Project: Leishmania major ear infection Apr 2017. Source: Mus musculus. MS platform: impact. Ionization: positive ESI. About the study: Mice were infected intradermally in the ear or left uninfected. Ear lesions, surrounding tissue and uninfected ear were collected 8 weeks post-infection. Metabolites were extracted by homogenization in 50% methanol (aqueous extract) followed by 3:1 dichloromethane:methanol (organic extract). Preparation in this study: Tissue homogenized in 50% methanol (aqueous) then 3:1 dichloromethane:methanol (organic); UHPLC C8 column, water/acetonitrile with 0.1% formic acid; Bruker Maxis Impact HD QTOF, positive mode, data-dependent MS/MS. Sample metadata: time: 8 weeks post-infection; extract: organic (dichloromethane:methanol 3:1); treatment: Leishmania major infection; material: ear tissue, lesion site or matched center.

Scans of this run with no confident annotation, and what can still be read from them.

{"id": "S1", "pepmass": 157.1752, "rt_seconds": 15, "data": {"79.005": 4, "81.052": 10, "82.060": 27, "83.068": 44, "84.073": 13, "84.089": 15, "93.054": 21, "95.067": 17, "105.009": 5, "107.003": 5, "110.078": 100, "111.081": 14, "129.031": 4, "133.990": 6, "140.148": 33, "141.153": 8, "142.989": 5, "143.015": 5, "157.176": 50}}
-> Losses from the precursor: NH3 to 140.148.

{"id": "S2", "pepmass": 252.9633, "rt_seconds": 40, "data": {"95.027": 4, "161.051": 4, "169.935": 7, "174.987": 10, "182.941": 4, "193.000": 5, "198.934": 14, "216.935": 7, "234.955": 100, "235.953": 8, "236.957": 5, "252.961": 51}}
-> Reads as inorganic or metal-containing ion. This scan alone may not settle the call. Confidence 0.78.

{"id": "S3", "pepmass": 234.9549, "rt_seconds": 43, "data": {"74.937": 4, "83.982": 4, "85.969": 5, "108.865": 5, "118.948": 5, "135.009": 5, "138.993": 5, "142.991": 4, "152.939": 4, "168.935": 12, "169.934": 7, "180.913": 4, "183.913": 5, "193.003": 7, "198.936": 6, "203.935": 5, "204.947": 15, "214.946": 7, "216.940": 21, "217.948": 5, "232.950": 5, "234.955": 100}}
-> Reads as inorganic or metal-containing ion. This scan alone may not settle the call. Confidence 0.78.

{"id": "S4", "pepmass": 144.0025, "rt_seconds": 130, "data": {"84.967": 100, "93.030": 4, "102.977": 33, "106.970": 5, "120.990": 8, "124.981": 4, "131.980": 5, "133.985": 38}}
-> Reads as inorganic or metal-containing ion. Confidence 0.80.

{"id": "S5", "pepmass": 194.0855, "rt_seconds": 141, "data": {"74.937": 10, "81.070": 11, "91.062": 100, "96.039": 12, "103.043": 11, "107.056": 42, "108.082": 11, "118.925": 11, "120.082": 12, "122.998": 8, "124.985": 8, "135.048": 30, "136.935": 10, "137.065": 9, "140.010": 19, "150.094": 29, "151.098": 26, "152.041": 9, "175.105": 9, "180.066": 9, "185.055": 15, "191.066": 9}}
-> Unknown.

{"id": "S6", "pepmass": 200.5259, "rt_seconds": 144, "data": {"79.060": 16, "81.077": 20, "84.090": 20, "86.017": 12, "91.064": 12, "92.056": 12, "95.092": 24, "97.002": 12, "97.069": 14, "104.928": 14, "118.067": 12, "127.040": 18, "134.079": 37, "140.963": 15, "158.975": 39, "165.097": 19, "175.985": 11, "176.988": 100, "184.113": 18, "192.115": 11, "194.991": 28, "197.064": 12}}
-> Unknown.

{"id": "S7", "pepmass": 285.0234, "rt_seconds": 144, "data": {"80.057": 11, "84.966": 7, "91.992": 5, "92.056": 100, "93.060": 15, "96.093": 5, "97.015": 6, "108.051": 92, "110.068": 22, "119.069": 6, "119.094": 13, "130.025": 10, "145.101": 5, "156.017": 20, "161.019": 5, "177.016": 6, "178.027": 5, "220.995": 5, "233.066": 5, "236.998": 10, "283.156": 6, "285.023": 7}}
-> Ion formula probably C10H10ClN4O2S+. This scan alone may not settle the call. Much of the strong signal is not assigned to this ion.

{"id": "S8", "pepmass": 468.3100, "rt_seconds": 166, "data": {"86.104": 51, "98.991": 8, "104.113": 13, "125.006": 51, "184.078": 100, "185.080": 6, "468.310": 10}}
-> Composition C22H47NO7P+; not identified further. Much of the strong signal is not assigned to this ion.

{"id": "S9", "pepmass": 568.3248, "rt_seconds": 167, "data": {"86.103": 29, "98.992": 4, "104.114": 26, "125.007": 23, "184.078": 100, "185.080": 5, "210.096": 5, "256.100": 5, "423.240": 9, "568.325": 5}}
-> Tentatively the lipid PC 18:1;O2 (C26H50NO10P, [M+H]+). Confidence 0.77.
Peak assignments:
184.078 = C12H10NO+
256.100 = C15H14NO3+
423.240 = C23H35O7+
568.325 = C26H51NO10P+ precursor

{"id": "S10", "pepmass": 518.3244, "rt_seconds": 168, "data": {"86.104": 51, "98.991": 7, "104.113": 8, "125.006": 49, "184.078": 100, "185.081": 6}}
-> Tentatively the lipid LPC 18:3 (C26H48NO7P, [M+H]+). Confidence 0.56.
Peak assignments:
184.078 = C12H10NO+

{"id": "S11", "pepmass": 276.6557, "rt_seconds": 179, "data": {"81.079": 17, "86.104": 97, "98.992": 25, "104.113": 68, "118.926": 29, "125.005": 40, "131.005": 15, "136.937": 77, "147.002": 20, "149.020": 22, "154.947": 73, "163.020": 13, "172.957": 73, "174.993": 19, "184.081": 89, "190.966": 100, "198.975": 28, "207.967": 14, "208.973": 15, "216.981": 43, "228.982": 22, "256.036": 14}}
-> Reads as inorganic or metal-containing ion. Confidence 0.80.

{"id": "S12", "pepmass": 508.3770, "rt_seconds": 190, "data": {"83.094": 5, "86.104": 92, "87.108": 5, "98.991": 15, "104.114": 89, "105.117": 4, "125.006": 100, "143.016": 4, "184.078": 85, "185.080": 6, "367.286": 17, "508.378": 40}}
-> Likely formula C26H54NO6P ([M+H]+, ion C26H55NO6P+). Much of the strong signal is not assigned to this ion.

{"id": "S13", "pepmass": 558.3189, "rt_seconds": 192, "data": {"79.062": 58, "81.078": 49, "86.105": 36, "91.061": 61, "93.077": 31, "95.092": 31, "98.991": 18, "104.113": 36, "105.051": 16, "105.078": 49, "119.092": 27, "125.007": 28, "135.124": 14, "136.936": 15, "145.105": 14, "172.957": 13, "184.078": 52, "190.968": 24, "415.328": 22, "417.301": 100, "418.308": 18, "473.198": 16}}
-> Ion formula probably C28H49NO8P+. The call may need more than this one scan.

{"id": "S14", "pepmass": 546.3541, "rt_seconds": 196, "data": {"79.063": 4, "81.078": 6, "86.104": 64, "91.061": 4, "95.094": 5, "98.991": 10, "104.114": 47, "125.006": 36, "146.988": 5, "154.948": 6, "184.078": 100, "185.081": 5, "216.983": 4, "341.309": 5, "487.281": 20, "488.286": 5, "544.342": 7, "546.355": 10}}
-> Tentatively the lipid LPC 20:3 (C28H52NO7P, [M+H]+). Much of the strong signal is not assigned to this ion.

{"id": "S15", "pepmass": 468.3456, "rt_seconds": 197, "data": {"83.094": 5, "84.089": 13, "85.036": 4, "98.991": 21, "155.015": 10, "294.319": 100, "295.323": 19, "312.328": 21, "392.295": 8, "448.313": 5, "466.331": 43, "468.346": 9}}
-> Likely the lipid LPE O-18:0 (C23H50NO6P, [M+H]+). Confidence 0.84.
Peak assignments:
294.319 = C20H40N+
312.328 = C20H42NO+
392.295 = C20H43NO4P+
468.346 = C23H51NO6P+ precursor

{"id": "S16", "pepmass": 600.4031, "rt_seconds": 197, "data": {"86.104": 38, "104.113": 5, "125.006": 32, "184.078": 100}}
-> Ion formula probably C32H59NO7P+. This scan alone may not settle the call. Much of the strong signal is not assigned to this ion.

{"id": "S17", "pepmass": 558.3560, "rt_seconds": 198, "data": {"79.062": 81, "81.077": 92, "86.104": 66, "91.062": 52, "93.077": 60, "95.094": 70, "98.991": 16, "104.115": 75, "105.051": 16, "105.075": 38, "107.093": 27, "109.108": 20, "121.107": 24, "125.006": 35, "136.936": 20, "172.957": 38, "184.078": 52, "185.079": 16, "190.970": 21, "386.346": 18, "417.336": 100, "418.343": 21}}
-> Composition C29H53NO7P+; not identified further.

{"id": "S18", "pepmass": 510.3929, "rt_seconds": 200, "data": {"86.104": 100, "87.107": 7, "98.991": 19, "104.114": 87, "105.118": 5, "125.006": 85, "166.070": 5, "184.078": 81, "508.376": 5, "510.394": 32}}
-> Composition C26H57NO6P+; not identified further. Much of the strong signal is not assigned to this ion.

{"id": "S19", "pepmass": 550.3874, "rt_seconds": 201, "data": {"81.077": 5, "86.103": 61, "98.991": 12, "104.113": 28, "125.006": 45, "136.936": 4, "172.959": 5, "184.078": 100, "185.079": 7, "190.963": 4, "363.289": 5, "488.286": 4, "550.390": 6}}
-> Tentatively the lipid LPC 20:1 (C28H56NO7P, [M+H]+). Much of the strong signal is not assigned to this ion.

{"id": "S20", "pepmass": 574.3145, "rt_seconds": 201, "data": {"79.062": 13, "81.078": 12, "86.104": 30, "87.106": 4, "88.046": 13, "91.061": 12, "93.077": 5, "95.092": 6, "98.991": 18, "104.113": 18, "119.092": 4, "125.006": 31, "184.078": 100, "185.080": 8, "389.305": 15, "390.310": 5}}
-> Ion formula probably C28H49NO9P+. This scan alone may not settle the call.

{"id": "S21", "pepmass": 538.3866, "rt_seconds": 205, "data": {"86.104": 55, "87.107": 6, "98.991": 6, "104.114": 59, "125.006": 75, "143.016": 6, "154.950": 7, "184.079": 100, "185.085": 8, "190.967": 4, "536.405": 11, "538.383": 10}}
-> Composition C27H57NO7P+; not identified further. Much of the strong signal is not assigned to this ion.

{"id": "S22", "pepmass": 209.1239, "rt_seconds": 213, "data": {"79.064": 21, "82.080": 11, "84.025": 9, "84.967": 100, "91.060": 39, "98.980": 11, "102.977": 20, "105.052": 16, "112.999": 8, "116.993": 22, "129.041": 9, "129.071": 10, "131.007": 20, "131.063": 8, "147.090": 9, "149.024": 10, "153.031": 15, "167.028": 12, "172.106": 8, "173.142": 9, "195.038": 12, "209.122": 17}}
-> No annotation.
